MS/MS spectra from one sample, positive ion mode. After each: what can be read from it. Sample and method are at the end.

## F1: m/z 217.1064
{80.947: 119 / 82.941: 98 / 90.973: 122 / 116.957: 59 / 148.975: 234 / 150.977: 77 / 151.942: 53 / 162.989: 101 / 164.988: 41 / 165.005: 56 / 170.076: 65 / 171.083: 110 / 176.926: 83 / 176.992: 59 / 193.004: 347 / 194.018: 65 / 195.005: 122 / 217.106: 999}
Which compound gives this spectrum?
Likely inorganic or metal-containing ion. This scan alone may not settle the call. Estimated probability 0.77. RT 14.0 min.

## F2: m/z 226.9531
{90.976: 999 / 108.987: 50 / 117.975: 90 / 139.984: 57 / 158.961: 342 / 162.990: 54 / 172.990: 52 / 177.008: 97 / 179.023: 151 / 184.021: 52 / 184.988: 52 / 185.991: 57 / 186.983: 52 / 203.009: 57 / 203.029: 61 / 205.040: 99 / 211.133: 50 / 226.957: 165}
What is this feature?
Reads as salt cluster ion (C3HO4F3Na3+). This scan alone may not settle the call. Estimated probability 0.95. RT 14.1 min.

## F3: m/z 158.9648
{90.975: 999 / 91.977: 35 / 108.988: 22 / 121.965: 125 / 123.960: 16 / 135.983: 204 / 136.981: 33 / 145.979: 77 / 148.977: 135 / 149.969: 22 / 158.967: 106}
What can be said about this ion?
Likely inorganic or metal-containing ion. Estimated probability 0.80. RT 14.4 min.

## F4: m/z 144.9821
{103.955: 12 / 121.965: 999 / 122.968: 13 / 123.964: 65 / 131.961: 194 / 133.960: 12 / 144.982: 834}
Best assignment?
Likely inorganic or metal-containing ion. Estimated probability 0.80. RT 14.1 min.

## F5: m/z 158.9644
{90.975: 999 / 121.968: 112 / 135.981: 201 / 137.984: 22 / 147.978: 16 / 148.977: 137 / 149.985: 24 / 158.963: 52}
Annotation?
Likely inorganic or metal-containing ion. Estimated probability 0.80. RT 14.4 min.

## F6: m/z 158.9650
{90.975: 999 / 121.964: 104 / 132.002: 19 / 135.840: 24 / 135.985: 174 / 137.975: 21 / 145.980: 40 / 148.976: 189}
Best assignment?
Likely inorganic or metal-containing ion. Estimated probability 0.80. RT 14.4 min.

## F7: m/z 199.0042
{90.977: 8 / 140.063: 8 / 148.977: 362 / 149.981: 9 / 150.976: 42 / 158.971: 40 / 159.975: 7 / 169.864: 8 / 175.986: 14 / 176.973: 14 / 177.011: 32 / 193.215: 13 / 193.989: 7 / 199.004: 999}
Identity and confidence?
Likely inorganic or metal-containing ion. Estimated probability 0.80. RT 14.5 min.

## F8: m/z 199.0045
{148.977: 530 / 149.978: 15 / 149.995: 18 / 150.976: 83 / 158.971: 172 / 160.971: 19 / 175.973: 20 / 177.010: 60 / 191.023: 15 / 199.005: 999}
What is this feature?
Likely inorganic or metal-containing ion. Estimated probability 0.80. RT 14.0 min.

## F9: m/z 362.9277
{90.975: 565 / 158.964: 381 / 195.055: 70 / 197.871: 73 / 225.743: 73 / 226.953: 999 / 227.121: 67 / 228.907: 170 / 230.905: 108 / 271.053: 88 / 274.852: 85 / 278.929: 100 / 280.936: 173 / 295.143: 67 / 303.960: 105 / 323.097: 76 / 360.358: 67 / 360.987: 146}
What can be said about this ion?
Likely inorganic or metal-containing ion. This scan alone may not settle the call. Estimated probability 0.76. RT 14.5 min.

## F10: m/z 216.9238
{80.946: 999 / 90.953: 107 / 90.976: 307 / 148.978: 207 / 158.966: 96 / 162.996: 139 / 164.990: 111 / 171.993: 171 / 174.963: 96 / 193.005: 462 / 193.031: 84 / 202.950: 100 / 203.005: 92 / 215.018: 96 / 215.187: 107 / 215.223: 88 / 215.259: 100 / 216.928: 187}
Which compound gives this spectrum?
Reads as salt cluster ion (C2O2ClF3Na3+). This scan alone may not settle the call. Estimated probability 0.95. RT 14.5 min.

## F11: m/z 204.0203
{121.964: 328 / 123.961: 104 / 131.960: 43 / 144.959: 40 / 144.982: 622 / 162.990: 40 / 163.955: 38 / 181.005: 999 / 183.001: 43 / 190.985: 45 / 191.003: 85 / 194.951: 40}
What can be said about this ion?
Reads as iron adduct ion (FeC5H12N2O3+). Estimated probability 0.84. RT 14.2 min.

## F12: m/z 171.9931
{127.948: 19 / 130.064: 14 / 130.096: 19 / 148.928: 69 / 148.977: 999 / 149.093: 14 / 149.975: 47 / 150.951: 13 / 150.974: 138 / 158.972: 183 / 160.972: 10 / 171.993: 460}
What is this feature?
Likely inorganic or metal-containing ion. Estimated probability 0.80. RT 14.2 min.

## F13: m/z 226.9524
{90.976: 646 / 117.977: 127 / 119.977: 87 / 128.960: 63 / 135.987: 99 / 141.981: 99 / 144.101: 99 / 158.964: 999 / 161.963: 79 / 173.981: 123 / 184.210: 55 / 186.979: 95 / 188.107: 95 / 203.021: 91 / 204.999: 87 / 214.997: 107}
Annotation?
Reads as salt cluster ion (C3HO4F3Na3+). This scan alone may not settle the call. Estimated probability 0.95. RT 14.1 min.

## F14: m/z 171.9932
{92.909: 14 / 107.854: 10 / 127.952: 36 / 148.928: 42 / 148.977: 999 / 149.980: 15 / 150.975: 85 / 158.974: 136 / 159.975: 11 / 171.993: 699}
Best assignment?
Likely inorganic or metal-containing ion. Estimated probability 0.80. RT 14.3 min.

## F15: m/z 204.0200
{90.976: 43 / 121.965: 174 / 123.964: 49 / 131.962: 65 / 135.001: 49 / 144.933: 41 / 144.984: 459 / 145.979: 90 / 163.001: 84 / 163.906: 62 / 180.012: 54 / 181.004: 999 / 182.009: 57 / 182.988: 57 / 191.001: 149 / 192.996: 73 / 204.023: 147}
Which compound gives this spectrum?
Reads as iron adduct ion (FeC5H12N2O3+). Estimated probability 0.84. RT 14.1 min.

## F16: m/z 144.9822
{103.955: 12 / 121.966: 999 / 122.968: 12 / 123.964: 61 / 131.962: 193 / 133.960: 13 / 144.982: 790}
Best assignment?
Likely inorganic or metal-containing ion. Estimated probability 0.80. RT 14.1 min.

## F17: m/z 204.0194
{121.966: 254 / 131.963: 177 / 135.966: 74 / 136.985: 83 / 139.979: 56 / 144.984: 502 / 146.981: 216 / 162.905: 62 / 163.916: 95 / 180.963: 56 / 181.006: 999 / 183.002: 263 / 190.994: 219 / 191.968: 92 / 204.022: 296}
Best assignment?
Reads as iron adduct ion (FeC5H12N2O3+). Estimated probability 0.84. RT 14.1 min.

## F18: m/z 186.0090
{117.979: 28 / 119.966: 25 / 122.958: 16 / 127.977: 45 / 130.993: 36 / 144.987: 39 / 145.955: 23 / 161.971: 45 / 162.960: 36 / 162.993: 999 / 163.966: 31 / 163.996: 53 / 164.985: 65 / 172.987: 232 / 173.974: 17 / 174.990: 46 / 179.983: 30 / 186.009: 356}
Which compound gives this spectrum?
Reads as iron adduct ion (FeC5H10N2O2+). Estimated probability 0.70. RT 14.5 min.

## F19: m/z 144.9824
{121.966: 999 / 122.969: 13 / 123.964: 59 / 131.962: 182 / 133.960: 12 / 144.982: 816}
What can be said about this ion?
Tentative composition C5H2N2NaS+. This scan alone may not settle the call. Much of the strong signal is not assigned to this ion. RT 14.1 min.

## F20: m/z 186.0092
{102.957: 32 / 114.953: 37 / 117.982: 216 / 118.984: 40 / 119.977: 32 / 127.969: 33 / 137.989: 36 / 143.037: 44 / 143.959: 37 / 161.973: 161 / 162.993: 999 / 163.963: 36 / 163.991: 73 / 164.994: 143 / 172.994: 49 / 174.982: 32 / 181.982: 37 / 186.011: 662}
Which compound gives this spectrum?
Tentative composition C7H5N3NaS+. Another ion of the same compound would help confirm this. Much of the strong signal is not assigned to this ion. RT 14.5 min.

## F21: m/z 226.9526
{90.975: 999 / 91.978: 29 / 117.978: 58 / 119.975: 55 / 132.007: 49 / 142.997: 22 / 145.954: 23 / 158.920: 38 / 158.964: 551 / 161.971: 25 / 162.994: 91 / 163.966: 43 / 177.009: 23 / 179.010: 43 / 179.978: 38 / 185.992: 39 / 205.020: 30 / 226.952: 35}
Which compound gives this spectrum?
Likely inorganic or metal-containing ion. Estimated probability 0.80. RT 14.5 min.

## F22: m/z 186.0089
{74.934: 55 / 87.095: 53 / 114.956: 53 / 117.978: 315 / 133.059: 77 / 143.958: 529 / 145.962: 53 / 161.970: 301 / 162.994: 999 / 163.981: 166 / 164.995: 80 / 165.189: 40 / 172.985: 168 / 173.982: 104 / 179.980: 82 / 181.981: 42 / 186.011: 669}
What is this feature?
Tentative composition C7H5N3NaS+. Another ion of the same compound would help confirm this. Much of the strong signal is not assigned to this ion. RT 14.0 min.

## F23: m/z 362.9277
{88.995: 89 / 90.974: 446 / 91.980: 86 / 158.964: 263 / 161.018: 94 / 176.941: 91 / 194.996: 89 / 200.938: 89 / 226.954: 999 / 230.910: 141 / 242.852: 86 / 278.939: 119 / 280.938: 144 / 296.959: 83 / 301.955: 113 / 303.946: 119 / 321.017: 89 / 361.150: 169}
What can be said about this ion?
Likely inorganic or metal-containing ion. This scan alone may not settle the call. Estimated probability 0.75. RT 14.5 min.

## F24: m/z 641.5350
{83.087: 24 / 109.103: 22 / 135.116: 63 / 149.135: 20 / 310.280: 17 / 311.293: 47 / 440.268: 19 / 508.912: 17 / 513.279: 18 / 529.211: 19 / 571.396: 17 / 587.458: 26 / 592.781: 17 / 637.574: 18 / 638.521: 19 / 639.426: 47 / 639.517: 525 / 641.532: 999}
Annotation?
Tentative formulas, best first: C38H73O7+ 0.34. RT 14.2 min.

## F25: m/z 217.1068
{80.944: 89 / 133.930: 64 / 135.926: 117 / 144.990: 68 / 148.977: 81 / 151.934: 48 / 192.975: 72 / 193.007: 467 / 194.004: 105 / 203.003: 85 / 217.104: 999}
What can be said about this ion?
Likely inorganic or metal-containing ion. This scan alone may not settle the call. Estimated probability 0.70. RT 14.0 min.

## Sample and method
Mass spectrometer: maXis
Run type: blank
Data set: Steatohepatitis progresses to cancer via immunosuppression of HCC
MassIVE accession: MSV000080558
